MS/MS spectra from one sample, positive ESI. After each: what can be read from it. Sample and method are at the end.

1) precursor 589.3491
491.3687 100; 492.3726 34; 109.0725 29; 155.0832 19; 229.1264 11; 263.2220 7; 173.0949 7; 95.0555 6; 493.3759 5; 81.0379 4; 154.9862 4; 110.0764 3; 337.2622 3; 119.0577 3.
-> Mass differences fit H3PO4 to 491.3687. Tentative composition C30H54O9P+. Another ion of the same compound would help confirm this. RT 5.8 min.

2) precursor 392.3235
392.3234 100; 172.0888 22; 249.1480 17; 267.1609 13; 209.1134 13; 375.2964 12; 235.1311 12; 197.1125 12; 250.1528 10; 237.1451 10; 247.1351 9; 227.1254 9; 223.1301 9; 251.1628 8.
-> Mass differences fit NH3 to 375.2964. Formula: undetermined. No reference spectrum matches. RT 6.1 min.

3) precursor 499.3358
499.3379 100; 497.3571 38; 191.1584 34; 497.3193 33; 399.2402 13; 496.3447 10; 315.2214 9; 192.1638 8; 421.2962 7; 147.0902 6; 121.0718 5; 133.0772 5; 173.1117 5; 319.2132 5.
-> Formula: undetermined. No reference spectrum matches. RT 6.2 min.

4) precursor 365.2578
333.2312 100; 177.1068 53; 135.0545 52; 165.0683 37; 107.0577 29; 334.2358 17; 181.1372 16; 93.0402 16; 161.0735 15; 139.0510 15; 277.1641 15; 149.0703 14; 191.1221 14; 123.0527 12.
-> Mass differences fit CH4O to 333.2312. Formula: undetermined. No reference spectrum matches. RT 6.0 min.

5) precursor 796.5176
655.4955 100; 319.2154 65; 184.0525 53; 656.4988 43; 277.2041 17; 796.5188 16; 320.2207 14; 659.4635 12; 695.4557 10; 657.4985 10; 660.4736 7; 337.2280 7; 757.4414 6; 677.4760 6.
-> Mass differences fit C2H8NO4P to 655.4955. A weak lead: PE 38:6;O2, C43H74NO10P, [M+H]+. A better scan would help confirm this. (p = 0.64). RT 6.2 min.

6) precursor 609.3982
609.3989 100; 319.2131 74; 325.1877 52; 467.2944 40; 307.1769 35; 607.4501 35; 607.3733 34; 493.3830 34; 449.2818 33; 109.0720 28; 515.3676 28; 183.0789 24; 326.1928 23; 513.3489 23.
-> Formula: undetermined. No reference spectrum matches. RT 6.1 min.

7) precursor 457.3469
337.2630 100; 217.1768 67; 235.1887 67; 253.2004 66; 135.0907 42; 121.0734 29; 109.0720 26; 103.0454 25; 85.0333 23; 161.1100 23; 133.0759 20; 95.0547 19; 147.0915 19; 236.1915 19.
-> By mass alone: 147.0915 C9H11N2+, 133.0759 C8H9N2+. Formula: undetermined. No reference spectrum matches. RT 6.1 min.

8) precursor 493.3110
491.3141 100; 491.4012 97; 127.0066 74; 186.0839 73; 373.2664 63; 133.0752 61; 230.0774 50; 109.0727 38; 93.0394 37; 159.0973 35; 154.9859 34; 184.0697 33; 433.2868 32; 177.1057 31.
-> Mass differences fit C2H4O2 to 433.2868. By mass alone: 133.0752 C8H9N2+. Formula: undetermined. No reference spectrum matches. RT 5.7 min.

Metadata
Organism: Stereopsis humphreyi
Instrument: impact HD
Extract: methanol
Setting: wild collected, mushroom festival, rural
Material: mushroom fruiting body tissue
Title: Mount Pisgah Mushrooms 2019 Samples
